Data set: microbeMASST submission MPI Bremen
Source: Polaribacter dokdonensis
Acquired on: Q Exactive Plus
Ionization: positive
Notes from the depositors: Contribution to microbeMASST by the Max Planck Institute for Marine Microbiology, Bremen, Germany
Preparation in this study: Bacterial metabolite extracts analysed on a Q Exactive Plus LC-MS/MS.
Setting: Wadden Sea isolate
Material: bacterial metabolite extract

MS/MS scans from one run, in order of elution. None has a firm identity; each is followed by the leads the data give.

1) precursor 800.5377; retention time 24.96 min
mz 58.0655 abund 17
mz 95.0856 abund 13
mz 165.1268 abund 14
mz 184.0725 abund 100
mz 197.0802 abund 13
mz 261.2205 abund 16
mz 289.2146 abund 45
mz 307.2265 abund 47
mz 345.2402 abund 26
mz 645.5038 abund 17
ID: Ion formula probably C41H80NNaO10P+. Another ion of the same compound would help confirm this. Estimated probability 0.72.
Fragment ions: 645.5038 C38H70NaO6+ (loss of C3H10NO4P); 345.2402 C20H34NaO3+; 307.2265 C19H31O3+; 289.2146 C17H30NaO2+; 261.2205 C18H29O+; 197.0802 C10H13O4+; 165.1268 C11H17O+; 95.0856 C7H11+; 58.0655 C3H8N+

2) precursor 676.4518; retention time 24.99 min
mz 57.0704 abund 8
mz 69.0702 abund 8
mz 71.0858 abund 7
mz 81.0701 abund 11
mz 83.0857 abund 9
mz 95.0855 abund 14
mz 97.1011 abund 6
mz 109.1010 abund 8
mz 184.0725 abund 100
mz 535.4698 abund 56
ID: By mass alone: 109.1010 C8H13+, 97.1011 C7H13+, 95.0855 C7H11+, 83.0857 C6H11+, 81.0701 C6H9+, 71.0858 C5H11+, 69.0702 C5H9+, 57.0704 C4H9+. No confident formula. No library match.

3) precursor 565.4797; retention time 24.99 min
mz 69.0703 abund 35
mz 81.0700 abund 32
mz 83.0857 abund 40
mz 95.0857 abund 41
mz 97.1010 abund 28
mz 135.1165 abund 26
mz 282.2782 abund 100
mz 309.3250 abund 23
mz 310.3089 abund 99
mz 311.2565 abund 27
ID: Composition C35H65O5+; not identified further. Estimated probability 0.92.
Fragment ions: 311.2565 C19H35O3+; 135.1165 C10H15+; 97.1010 C7H13+; 95.0857 C7H11+; 83.0857 C6H11+; 81.0700 C6H9+; 69.0703 C5H9+

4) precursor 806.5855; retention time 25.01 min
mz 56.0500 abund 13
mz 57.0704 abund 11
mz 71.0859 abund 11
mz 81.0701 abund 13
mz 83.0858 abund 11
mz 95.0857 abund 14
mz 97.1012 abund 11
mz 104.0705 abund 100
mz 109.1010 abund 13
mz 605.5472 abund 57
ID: Tentatively the lipid PS 37:0 (C43H84NO10P, [M+H]+). Estimated probability 0.54.
Fragment ions: 605.5472 C39H73O4+; 109.1010 C8H13+; 104.0705 C4H10NO2+; 97.1012 C7H13+; 95.0857 C7H11+; 83.0858 C6H11+; 81.0701 C6H9+; 71.0859 C5H11+; 57.0704 C4H9+; 56.0500 C3H6N+

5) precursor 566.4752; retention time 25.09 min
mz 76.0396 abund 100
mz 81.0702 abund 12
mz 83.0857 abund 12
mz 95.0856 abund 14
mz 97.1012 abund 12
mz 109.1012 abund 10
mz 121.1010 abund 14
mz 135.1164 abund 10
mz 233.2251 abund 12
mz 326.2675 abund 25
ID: Tentatively CCCCCC=CCCCCCCCC(=O)OC(CCCCCCCC)CCCCCCCC(=O)NCC(=O)O or a related isomer (C34H63NO5, [M+H]+). Likely class: Carboxylic acids and derivatives. Estimated probability 0.52.
Ranked candidates for C34H63NO5 [M+H]+: CC(C)CCCCCCCC=CCCC(=O)OC(CCCCCCCCCCCC(C)C)CC(=O)NCC(=O)O (0.21); CCCCCC=CCCCCCCCC(=O)OC(CCCCCCCC)CCCCCCCC(=O)NCC(=O)O (0.07); 2-[8-[(Z)-hexadec-9-enoyl]oxyhexadecanoylamino]acetic acid, CCCCCCC=CCCCCCCCC(=O)OC(CCCCCCCC)CCCCCCC(=O)NCC(=O)O (0.03); something else (0.69)
Fragment ions: 326.2675 C19H36NO3+; 135.1164 C10H15+; 121.1010 C9H13+; 109.1012 C8H13+; 97.1012 C7H13+; 95.0856 C7H11+; 83.0857 C6H11+; 81.0702 C6H9+; 76.0396 C2H6NO2+

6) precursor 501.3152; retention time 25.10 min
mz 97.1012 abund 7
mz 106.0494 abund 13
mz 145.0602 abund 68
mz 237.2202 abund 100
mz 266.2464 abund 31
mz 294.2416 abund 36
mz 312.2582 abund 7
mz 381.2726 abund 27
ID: C25H45N2O8+; most likely C25H44N2O8 as [M+H]+. No structure assigned. Estimated probability 0.77.
Fragment ions: 294.2416 C18H32NO2+; 237.2202 C16H29O+; 145.0602 C5H9N2O3+; 106.0494 C3H8NO3+; 97.1012 C7H13+

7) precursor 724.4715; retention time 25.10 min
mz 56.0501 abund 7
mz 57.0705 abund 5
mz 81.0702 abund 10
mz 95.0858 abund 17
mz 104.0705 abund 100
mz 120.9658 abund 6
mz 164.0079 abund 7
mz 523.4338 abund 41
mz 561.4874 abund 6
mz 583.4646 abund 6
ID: By mass alone: 104.0705 C4H10NO2+, 95.0858 C7H11+, 81.0702 C6H9+, 56.0501 C3H6N+. Ranked ion formulas (unconfirmed): C41H67NNaO8+ (score 0.11, explains 78%). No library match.

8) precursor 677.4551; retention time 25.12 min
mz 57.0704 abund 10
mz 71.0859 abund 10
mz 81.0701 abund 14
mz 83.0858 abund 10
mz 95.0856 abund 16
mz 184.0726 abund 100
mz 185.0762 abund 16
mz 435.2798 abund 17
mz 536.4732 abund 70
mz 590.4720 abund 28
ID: By mass alone: 95.0856 C7H11+, 83.0858 C6H11+, 81.0701 C6H9+, 71.0859 C5H11+, 57.0704 C4H9+. No confident formula. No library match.

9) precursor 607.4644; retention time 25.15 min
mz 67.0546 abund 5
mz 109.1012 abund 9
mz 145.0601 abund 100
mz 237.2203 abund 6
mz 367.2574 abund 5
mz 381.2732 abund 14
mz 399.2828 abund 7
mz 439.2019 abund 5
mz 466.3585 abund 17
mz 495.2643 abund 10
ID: Ion formula probably C35H63N2O6+. Another ion of the same compound would help confirm this. Estimated probability 0.80.
Fragment ions: 381.2732 C21H37N2O4+; 367.2574 C20H35N2O4+; 237.2203 C16H29O+; 145.0601 C5H9N2O3+; 109.1012 C8H13+; 67.0546 C5H7+

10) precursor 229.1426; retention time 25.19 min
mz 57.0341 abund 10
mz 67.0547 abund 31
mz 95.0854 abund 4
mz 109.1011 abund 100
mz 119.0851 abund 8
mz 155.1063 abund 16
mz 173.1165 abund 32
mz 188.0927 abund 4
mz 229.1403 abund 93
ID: Ranked ion formulas (unconfirmed): C12H21O4+ (score 0.81, explains 74%). Top candidate: [M+H]+ of C12H20O4. If C12H21O4+: peaks explained: 173.1165 C9H17O3+, 155.1063 C9H15O2+, 119.0851 C9H11+, 109.1011 C8H13+, 95.0854 C7H11+, 67.0547 C5H7+, 57.0341 C3H5O+. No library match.

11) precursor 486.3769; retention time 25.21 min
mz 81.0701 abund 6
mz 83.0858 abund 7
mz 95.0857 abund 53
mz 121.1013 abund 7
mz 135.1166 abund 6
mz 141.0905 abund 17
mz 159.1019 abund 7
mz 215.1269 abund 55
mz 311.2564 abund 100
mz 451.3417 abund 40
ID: Composition C27H52NO6+; not identified further. Estimated probability 0.97.
Fragment ions: 451.3417 C27H47O5+ (loss of H2O + NH3); 215.1269 C11H19O4+; 159.1019 C8H15O3+; 141.0905 C8H13O2+; 135.1166 C10H15+; 121.1013 C9H13+; 95.0857 C7H11+; 83.0858 C6H11+; 81.0701 C6H9+

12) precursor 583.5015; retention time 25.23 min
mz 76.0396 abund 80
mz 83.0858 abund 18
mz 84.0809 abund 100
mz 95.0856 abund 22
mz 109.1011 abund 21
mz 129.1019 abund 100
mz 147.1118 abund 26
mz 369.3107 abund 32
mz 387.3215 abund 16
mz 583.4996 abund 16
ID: Tentatively 5-amino-2-(9-decanoyloxynonadecanoylamino)pentanoic acid, CCCCCCCCCCC(CCCCCCCC(=O)NC(CCCN)C(=O)O)OC(=O)CCCCCCCCC or a related isomer (C34H66N2O5, [M+H]+). Likely class: Carboxylic acids and derivatives. Estimated probability 0.52.
Fragment ions: 583.4996 precursor; 387.3215 C21H43N2O4+ (loss of C13H24O); 369.3107 C21H41N2O3+; 147.1118 C6H15N2O2+; 129.1019 C6H13N2O+; 109.1011 C8H13+; 95.0856 C7H11+; 84.0809 C5H10N+; 83.0858 C6H11+; 76.0396 C2H6NO2+

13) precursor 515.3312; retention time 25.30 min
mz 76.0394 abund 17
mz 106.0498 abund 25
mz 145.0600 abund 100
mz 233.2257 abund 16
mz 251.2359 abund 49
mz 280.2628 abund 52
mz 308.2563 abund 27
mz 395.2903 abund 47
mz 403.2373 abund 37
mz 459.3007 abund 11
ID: C26H47N2O8+; most likely C26H46N2O8 as [M+H]+. No structure assigned. Estimated probability 0.78.
Fragment ions: 395.2903 C22H39N2O4+ (loss of C4H8O4); 280.2628 C18H34NO+; 251.2359 C17H31O+; 233.2257 C17H29+; 145.0600 C5H9N2O3+; 106.0498 C3H8NO3+; 76.0394 C2H6NO2+

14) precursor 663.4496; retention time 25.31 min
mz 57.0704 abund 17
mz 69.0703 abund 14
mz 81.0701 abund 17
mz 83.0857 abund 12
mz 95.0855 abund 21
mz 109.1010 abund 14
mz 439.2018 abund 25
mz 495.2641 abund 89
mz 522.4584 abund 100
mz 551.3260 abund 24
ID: Composition C42H64O4P+; not identified further. Estimated probability 0.98.
Fragment ions: 551.3260 C34H48O4P+ (loss of C8H16); 495.2641 C30H40O4P+ (loss of C12H24); 439.2018 C26H32O4P+; 109.1010 C8H13+; 95.0855 C7H11+; 83.0857 C6H11+; 81.0701 C6H9+; 69.0703 C5H9+; 57.0704 C4H9+

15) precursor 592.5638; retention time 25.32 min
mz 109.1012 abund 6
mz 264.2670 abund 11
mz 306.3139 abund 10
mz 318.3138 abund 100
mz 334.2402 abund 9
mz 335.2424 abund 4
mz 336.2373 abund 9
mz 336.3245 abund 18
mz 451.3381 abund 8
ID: Composition C38H74NO3+; not identified further.

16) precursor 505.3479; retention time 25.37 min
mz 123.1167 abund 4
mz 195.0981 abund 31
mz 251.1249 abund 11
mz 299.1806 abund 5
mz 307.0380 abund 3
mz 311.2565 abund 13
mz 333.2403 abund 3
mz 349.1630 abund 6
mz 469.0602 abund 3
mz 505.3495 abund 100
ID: C28H50NaO6+; most likely C28H50O6 as [M+Na]+. No structure assigned. Estimated probability 0.79.
Fragment ions: 505.3495 precursor; 349.1630 C17H26NaO6+ (loss of C11H24); 333.2403 C19H34NaO3+ (loss of C9H16O3); 311.2565 C17H36NaO3+ (loss of C11H14O3); 251.1249 C12H20NaO4+; 195.0981 C9H16NaO3+; 123.1167 C9H15+

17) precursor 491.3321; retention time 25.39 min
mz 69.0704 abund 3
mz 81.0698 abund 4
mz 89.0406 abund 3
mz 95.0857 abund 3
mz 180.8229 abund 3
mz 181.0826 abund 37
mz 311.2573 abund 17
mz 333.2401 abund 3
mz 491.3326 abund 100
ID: Ion formula probably C27H48NaO6+.
Fragment ions: 491.3326 precursor; 333.2401 C19H34NaO3+ (loss of C8H14O3); 311.2573 C19H35O3+ (loss of C8H13NaO3); 181.0826 C8H14NaO3+; 95.0857 C7H11+; 81.0698 C6H9+; 69.0704 C5H9+

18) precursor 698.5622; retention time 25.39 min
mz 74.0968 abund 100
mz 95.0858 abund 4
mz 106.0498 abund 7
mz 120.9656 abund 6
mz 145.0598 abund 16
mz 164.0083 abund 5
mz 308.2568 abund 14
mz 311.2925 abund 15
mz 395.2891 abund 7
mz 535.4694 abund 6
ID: C39H76N3O7+; most likely C39H72N2O7 as [M+NH4]+. No structure assigned. A better scan would help confirm this. Estimated probability 0.71.
Fragment ions: 395.2891 C22H39N2O4+; 308.2568 C19H34NO2+; 145.0598 C5H9N2O3+; 106.0498 C3H8NO3+; 95.0858 C7H11+; 74.0968 C4H12N+

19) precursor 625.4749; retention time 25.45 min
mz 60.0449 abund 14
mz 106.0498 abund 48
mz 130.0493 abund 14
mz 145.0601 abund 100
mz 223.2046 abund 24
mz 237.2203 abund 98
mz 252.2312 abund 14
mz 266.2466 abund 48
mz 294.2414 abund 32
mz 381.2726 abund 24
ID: C35H65N2O7+; most likely C35H64N2O7 as [M+H]+. No structure assigned. Estimated probability 0.98.
Ranked candidates for C35H64N2O7 [M+H]+: CC(C)CCCCCCCC=CCCC(=O)OC(CCCCCCCCCC(C)C)CC(=O)NCC(=O)NC(CO)C(=O)O (in silico) (0.06); CCCCCC=CCCCCCCCC(=O)OC(CCCCCCC)CCCCCCC(=O)NCC(=O)NC(CO)C(=O)O (0.05); something else (0.89)
Fragment ions: 294.2414 C18H32NO2+; 266.2466 C17H32NO+; 252.2312 C16H30NO+; 237.2203 C16H29O+; 223.2046 C15H27O+; 145.0601 C5H9N2O3+; 130.0493 C5H8NO3+; 106.0498 C3H8NO3+; 60.0449 C2H6NO+

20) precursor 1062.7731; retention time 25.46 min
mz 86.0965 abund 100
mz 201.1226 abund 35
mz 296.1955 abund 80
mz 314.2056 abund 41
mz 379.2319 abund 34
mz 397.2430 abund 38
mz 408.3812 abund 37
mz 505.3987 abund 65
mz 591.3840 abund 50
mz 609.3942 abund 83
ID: By mass alone: 86.0965 C5H12N+. No confident formula. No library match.

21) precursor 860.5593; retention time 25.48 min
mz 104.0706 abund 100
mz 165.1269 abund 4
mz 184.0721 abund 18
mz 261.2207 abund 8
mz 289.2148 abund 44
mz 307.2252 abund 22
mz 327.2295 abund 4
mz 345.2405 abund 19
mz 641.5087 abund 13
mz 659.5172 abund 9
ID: Ion formula probably C43H84NNaO12P+. Another ion of the same compound would help confirm this. Estimated probability 0.57.
Fragment ions: 659.5172 C41H72O4P+; 345.2405 C20H34NaO3+; 307.2252 C17H32NaO3+; 289.2148 C19H29O2+; 261.2207 C18H29O+; 165.1269 C11H17O+; 104.0706 C4H10NO2+

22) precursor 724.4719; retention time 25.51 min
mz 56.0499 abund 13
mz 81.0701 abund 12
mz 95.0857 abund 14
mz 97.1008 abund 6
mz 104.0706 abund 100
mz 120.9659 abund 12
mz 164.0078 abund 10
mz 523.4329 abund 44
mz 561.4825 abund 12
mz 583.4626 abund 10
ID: By mass alone: 104.0706 C4H10NO2+, 97.1008 C7H13+, 95.0857 C7H11+, 81.0701 C6H9+, 56.0499 C3H6N+. No confident formula. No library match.

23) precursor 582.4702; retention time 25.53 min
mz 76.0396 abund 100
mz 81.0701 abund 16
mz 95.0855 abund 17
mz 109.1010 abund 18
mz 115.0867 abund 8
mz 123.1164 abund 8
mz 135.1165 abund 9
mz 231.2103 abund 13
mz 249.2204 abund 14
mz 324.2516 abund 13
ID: Ion formula probably C34H64NO6+. Likely class: Carboxylic acids and derivatives. Estimated probability 0.76.
Fragment ions: 249.2204 C17H29O+; 231.2103 C17H27+; 135.1165 C10H15+; 123.1164 C9H15+; 109.1010 C8H13+; 95.0855 C7H11+; 81.0701 C6H9+; 76.0396 C2H6NO2+

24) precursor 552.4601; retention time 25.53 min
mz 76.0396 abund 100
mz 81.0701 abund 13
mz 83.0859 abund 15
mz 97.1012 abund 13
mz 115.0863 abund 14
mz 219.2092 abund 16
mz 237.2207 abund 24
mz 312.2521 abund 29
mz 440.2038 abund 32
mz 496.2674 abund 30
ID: C33H62NO5+; most likely C33H61NO5 as [M+H]+. No structure assigned. Estimated probability 0.97.
Ranked candidates for C33H61NO5 [M+H]+: CC(C)CCCCCCCC=CCCC(=O)OC(CCCCCCCCCCC(C)C)CC(=O)NCC(=O)O (0.18); 2-[8-[(Z)-pentadec-9-enoyl]oxyhexadecanoylamino]acetic acid, CCCCCC=CCCCCCCCC(=O)OC(CCCCCCCC)CCCCCCC(=O)NCC(=O)O (0.06); 2-[8-[(Z)-hexadec-9-enoyl]oxypentadecanoylamino]acetic acid, CCCCCCC=CCCCCCCCC(=O)OC(CCCCCCC)CCCCCCC(=O)NCC(=O)O (0.03); something else (0.73)
Fragment ions: 312.2521 C18H34NO3+; 237.2207 C16H29O+; 97.1012 C7H13+; 83.0859 C6H11+; 81.0701 C6H9+; 76.0396 C2H6NO2+

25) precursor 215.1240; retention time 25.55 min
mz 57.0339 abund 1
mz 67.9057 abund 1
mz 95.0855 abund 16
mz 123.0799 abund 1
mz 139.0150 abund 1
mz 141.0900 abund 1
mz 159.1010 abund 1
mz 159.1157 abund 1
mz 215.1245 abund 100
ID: Ranked ion formulas (unconfirmed): C9H20NaO4+ (score 0.08, explains 59%). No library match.

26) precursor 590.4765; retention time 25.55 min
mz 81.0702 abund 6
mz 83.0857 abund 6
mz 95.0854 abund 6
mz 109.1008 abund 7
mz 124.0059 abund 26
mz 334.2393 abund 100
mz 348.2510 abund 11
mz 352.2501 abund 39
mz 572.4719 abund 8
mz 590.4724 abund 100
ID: By mass alone: 109.1008 C8H13+, 95.0854 C7H11+, 83.0857 C6H11+, 81.0702 C6H9+. No confident formula. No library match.

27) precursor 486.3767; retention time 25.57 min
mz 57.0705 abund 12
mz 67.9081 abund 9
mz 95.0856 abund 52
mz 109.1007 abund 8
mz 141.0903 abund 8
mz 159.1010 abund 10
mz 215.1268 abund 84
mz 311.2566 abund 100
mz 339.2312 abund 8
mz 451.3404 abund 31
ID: C27H52NO6+; most likely C27H48O6 as [M+NH4]+. No structure assigned. Estimated probability 0.94.
Fragment ions: 451.3404 C27H47O5+ (loss of H2O + NH3); 311.2566 C19H35O3+ (loss of C8H17NO3); 215.1268 C11H19O4+; 159.1010 C8H15O3+; 141.0903 C8H13O2+; 109.1007 C8H13+; 95.0856 C7H11+; 57.0705 C4H9+

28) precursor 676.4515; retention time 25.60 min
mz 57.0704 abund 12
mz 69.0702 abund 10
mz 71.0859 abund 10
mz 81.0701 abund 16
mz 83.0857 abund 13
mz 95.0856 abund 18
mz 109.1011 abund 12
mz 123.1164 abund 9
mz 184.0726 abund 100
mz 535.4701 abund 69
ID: By mass alone: 123.1164 C9H15+, 109.1011 C8H13+, 95.0856 C7H11+, 83.0857 C6H11+, 81.0701 C6H9+, 71.0859 C5H11+, 69.0702 C5H9+, 57.0704 C4H9+. No confident formula. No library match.

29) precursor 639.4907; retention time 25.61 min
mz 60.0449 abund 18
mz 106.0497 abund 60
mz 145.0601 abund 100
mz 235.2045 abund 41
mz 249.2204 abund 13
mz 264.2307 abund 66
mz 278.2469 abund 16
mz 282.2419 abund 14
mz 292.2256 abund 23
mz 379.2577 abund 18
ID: C36H67N2O7+; most likely C36H66N2O7 as [M+H]+. No structure assigned. Estimated probability 1.00.
Ranked candidates for C36H66N2O7 [M+H]+: CCCCCCC=CC(CCCCCCC(=O)NCC(=O)NC(CO)C(=O)O)OC(=O)CCCCCCCCCCCCCC (0.07); CC(C)CCCCCCCC=CCCC(=O)OC(CCCCCCCCCCC(C)C)CC(=O)NCC(=O)NC(CO)C(=O)O (0.04); something else (0.89)
Fragment ions: 379.2577 C21H35N2O4+; 292.2256 C18H30NO2+; 282.2419 C17H32NO2+; 278.2469 C18H32NO+; 249.2204 C17H29O+; 235.2045 C16H27O+; 145.0601 C5H9N2O3+; 106.0497 C3H8NO3+; 60.0449 C2H6NO+

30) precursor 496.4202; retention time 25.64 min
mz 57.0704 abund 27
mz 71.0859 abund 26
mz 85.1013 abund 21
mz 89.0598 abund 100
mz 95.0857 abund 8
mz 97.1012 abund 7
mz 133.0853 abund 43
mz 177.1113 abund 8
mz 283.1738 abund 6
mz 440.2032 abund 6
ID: Tentatively 3,6,9,12,15,18-Hexaoxadotriacontan-1-ol, CCCCCCCCCCCCCCOCCOCCOCCOCCOCCOCCO or a related isomer (C26H54O7, [M+NH4]+). Estimated probability 0.52.
Ranked candidates for C26H54O7 [M+NH4]+: 3,6,9,12,15,18-Hexaoxadotriacontan-1-ol, CCCCCCCCCCCCCCOCCOCCOCCOCCOCCOCCO (0.49); something else (0.51)
Fragment ions: 283.1738 C12H27O7+; 97.1012 C7H13+; 95.0857 C7H11+; 85.1013 C6H13+; 71.0859 C5H11+; 57.0704 C4H9+

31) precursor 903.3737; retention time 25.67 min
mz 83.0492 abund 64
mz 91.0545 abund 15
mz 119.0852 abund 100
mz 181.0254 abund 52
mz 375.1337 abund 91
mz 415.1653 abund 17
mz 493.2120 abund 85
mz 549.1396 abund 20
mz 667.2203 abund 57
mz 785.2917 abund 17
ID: By mass alone: 119.0852 C9H11+, 91.0545 C7H7+, 83.0492 C5H7O+. No confident formula. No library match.

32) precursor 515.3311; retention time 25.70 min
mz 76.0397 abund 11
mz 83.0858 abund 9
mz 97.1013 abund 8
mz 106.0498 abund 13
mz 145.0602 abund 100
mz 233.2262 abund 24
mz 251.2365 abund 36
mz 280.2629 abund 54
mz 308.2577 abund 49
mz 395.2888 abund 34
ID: C26H47N2O8+; most likely C26H46N2O8 as [M+H]+. No structure assigned. Estimated probability 0.79.
Fragment ions: 395.2888 C22H39N2O4+ (loss of C4H8O4); 308.2577 C19H34NO2+; 280.2629 C18H34NO+; 251.2365 C17H31O+; 233.2262 C17H29+; 145.0602 C5H9N2O3+; 106.0498 C3H8NO3+; 97.1013 C7H13+; 83.0858 C6H11+; 76.0397 C2H6NO2+

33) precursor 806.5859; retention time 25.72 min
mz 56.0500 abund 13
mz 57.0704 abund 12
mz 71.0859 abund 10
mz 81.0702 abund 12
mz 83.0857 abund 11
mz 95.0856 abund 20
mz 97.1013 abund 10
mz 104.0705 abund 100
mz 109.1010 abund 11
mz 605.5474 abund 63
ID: Tentatively the lipid PS 37:0 (C43H84NO10P, [M+H]+). Estimated probability 0.54.
Fragment ions: 605.5474 C39H73O4+; 109.1010 C8H13+; 104.0705 C4H10NO2+; 97.1013 C7H13+; 95.0856 C7H11+; 83.0857 C6H11+; 81.0702 C6H9+; 71.0859 C5H11+; 57.0704 C4H9+; 56.0500 C3H6N+

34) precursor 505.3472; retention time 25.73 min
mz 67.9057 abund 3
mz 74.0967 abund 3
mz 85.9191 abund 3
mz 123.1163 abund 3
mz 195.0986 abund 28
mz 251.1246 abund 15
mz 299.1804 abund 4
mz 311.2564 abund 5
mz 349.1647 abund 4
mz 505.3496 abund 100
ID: C28H50NaO6+; most likely C28H50O6 as [M+Na]+. No structure assigned. Estimated probability 0.79.
Fragment ions: 505.3496 precursor; 311.2564 C17H36NaO3+ (loss of C11H14O3); 251.1246 C12H20NaO4+; 195.0986 C9H16NaO3+; 123.1163 C9H15+
